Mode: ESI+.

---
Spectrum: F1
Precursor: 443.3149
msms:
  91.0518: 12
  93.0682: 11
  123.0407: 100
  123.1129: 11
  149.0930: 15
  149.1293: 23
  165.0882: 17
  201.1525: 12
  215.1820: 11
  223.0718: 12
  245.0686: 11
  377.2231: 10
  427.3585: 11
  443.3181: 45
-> Ion formula probably C28H43O4+. Some main peaks are unassigned, so the spectrum may be mixed. Observed at 7.7 min.

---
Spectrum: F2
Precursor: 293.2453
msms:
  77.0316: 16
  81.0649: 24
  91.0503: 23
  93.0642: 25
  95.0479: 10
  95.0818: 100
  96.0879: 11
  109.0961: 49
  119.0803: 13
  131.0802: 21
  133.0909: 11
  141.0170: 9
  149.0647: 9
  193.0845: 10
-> Ion formula probably C19H33O2+. Some main peaks are unassigned, so the spectrum may be mixed. Observed at 7.8 min.

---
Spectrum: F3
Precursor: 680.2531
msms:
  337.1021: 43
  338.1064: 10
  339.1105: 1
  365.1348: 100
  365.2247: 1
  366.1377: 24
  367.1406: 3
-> Formula candidates: C32H42NO15+, score 0.44. Observed at 7.9 min.

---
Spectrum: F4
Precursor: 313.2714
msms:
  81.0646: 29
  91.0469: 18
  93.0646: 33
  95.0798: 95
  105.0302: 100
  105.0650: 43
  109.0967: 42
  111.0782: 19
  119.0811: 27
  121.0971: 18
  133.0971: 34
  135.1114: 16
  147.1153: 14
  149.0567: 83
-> Unassigned. Observed at 8.0 min.

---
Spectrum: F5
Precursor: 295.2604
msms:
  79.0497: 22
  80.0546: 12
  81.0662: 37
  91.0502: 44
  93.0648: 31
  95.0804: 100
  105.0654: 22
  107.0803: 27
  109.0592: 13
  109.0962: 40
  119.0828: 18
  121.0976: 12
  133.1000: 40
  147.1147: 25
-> Not annotated. Observed at 8.1 min.

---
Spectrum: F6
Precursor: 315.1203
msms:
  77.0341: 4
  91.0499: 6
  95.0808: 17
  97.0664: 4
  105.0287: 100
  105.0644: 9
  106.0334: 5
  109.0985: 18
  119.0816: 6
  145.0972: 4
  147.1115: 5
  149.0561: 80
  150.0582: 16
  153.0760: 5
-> Ion formula probably C18H19O5+. This scan alone may not settle the call. Some main peaks are unassigned, so the spectrum may be mixed. Observed at 8.1 min.

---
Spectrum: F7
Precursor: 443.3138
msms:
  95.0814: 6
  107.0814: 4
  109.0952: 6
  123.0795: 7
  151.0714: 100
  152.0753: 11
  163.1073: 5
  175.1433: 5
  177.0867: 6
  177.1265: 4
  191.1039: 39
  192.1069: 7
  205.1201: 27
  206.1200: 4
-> Ion formula probably C28H43O4+. This scan alone may not settle the call. Some main peaks are unassigned, so the spectrum may be mixed. Observed at 8.2 min.

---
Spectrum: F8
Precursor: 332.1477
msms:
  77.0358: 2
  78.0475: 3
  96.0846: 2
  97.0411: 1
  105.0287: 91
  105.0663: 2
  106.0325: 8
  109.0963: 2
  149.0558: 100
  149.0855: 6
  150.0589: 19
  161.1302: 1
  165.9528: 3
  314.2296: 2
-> Ion formula probably C18H22NO5+. Another ion of the same compound would help confirm this. Some main peaks are unassigned, so the spectrum may be mixed. Observed at 8.3 min.

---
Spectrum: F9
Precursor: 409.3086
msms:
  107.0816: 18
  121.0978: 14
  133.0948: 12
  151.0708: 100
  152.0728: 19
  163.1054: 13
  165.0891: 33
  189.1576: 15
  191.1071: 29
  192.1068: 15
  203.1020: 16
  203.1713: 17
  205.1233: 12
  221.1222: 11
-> Ion formula probably C28H41O2+. Some main peaks are unassigned, so the spectrum may be mixed. Observed at 8.3 min.

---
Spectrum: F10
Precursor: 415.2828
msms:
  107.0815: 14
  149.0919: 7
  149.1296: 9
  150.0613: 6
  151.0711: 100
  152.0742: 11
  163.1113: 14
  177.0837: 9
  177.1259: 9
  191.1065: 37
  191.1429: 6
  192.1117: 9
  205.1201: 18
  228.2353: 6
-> Ion formula probably C26H39O4+. Some main peaks are unassigned, so the spectrum may be mixed. Observed at 8.3 min.

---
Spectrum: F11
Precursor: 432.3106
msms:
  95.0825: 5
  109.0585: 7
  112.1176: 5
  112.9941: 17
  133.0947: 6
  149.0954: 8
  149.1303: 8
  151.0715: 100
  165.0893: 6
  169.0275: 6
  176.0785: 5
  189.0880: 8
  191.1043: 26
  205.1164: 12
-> Ion formula C26H42NO4+; adduct and structure open. Some main peaks are unassigned, so the spectrum may be mixed. Observed at 8.3 min.

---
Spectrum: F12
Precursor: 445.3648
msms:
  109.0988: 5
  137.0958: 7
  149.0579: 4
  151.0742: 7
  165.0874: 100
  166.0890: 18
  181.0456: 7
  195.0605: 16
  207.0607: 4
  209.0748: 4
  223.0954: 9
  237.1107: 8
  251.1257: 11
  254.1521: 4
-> Ion formula probably C29H49O3+. This scan alone may not settle the call. Some main peaks are unassigned, so the spectrum may be mixed. Observed at 8.4 min.

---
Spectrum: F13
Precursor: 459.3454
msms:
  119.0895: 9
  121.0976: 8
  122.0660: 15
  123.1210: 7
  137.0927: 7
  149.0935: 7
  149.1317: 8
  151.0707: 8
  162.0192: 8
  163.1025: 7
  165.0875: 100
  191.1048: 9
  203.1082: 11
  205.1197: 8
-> Ion formula C29H47O4+; adduct and structure open. Some main peaks are unassigned, so the spectrum may be mixed. Observed at 8.5 min.

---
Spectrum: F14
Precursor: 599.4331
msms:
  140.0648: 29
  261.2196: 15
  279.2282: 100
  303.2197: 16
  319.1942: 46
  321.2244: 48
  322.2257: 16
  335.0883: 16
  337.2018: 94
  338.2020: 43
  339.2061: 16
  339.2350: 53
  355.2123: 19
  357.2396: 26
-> No annotation. Observed at 8.5 min.

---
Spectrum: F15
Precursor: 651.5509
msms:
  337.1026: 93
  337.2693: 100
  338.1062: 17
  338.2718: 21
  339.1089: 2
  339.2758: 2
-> Ion formula probably C38H76NaO6+. Another ion of the same compound would help confirm this. Observed at 8.5 min.

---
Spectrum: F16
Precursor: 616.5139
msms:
  109.0984: 14
  121.0935: 12
  135.1156: 19  # C10H15+
  137.1304: 12  # C10H17+
  161.1275: 10
  217.1923: 43  # C16H25+
  235.2047: 23
  253.2127: 15  # C16H29O2+
  261.2172: 18  # C18H29O+
  279.2278: 100  # C18H31O2+
  280.2307: 13
  285.2374: 19  # C17H33O3+
  321.2203: 16
  340.2354: 11
-> Ion formula probably C35H70NO7+. Observed at 8.5 min.

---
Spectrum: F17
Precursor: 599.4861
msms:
  109.0954: 22
  133.0977: 18
  153.1207: 11
  161.1314: 16  # C12H17+
  211.0417: 12
  217.1905: 30
  235.2041: 27  # C16H27O+
  243.2048: 12
  261.2177: 45  # C18H29O+
  279.2276: 100  # C18H31O2+
  280.2340: 31
  297.2340: 23
  319.1876: 11  # C19H27O4+
  337.2086: 26
-> Ion formula probably C35H67O7+. Observed at 8.5 min.

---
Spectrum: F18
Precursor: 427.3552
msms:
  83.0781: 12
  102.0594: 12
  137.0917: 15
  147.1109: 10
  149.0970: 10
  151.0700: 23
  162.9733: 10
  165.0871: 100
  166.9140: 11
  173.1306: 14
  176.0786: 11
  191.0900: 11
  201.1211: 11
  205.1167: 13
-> Ion formula probably C29H47O2+. Some main peaks are unassigned, so the spectrum may be mixed. Observed at 8.6 min.

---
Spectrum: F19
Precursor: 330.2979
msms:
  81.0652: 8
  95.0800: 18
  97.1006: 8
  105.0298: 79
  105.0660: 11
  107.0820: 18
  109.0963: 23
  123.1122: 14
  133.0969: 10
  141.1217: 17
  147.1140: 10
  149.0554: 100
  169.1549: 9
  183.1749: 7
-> Ion formula probably C19H40NO3+. The call may need more than this one scan. Some main peaks are unassigned, so the spectrum may be mixed. Observed at 8.7 min.

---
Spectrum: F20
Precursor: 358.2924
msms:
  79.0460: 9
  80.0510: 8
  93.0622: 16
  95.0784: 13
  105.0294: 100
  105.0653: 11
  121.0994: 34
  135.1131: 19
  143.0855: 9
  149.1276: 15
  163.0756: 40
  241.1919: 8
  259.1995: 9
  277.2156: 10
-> By mass alone: 121.0994 C9H13+. Observed at 8.7 min.

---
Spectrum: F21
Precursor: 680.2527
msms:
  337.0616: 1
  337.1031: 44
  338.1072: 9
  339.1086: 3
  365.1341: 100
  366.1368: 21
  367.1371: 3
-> Formula candidates: C32H42NO15+, score 0.34. Observed at 8.7 min.

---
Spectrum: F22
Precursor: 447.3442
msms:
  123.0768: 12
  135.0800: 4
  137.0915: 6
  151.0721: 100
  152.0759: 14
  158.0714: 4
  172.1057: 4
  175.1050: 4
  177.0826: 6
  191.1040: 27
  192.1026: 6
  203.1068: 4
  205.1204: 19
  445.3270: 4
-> Ion formula probably C28H47O4+. This scan alone may not settle the call. Some main peaks are unassigned, so the spectrum may be mixed. Observed at 8.8 min.

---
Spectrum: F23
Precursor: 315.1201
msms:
  95.0835: 3
  105.0300: 100  # C5H6NaO+
  106.0360: 4
  107.0810: 3
  108.0919: 3
  133.1000: 2
  149.0544: 71
  150.0606: 17
  158.9915: 2
  161.1294: 3
  177.0981: 3
  183.1297: 2
  230.1370: 6
  296.2676: 3
-> Likely formula C16H20O5 ([M+Na]+, ion C16H20NaO5+). This scan alone may not settle the call. Observed at 8.8 min.
Candidates for C16H20O5 [M+Na]+, with the chance of each: 2-[2-(2-prop-2-ynoxyethoxy)ethoxy]ethyl benzoate, C#CCOCCOCCOCCOC(=O)c1ccccc1 31%; not listed 69%

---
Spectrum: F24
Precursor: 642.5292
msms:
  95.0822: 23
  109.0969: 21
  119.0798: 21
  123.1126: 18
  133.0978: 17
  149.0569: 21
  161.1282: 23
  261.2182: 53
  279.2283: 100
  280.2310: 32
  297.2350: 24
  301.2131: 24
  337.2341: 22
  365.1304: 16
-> Ion formula probably C37H72NO7+. This scan alone may not settle the call. Observed at 8.9 min.

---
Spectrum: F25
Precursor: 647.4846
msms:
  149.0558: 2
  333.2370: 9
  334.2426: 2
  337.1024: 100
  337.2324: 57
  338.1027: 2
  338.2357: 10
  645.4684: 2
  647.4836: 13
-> Ion formula probably C37H68NaO7+. Another ion of the same compound would help confirm this. Observed at 8.9 min.

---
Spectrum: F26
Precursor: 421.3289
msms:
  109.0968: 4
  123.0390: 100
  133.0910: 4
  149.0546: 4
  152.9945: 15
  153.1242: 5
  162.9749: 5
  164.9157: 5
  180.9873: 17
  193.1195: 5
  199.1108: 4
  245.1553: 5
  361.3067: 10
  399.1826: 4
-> Ion formula probably C26H45O4+. Some main peaks are unassigned, so the spectrum may be mixed. Observed at 9.0 min.

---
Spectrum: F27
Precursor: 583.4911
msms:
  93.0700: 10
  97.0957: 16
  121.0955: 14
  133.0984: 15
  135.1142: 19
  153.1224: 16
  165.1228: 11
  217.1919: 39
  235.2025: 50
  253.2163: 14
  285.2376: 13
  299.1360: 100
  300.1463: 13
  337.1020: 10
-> By mass alone: 121.0955 C4H13N2O2+. Observed at 9.5 min.

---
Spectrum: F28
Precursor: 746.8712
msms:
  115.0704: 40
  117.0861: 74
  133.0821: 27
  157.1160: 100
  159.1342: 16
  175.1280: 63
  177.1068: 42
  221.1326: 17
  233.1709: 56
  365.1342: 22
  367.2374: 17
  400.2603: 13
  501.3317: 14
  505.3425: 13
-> Unknown. Observed at 9.6 min.

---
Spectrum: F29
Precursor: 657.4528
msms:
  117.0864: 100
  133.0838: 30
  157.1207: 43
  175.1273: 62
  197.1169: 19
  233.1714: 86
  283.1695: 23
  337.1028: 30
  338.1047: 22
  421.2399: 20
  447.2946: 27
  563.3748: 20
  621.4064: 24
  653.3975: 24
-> Ion formula probably C34H66NaO10+. The call may need more than this one scan. Observed at 9.7 min.

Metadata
Organism or sample type: Mus musculus
Mass spectrometer: maXis
Run details: material: feces; strain: C57BL/6NHsd
Dataset: Letrozole Treated Mice Fecal Metabolome
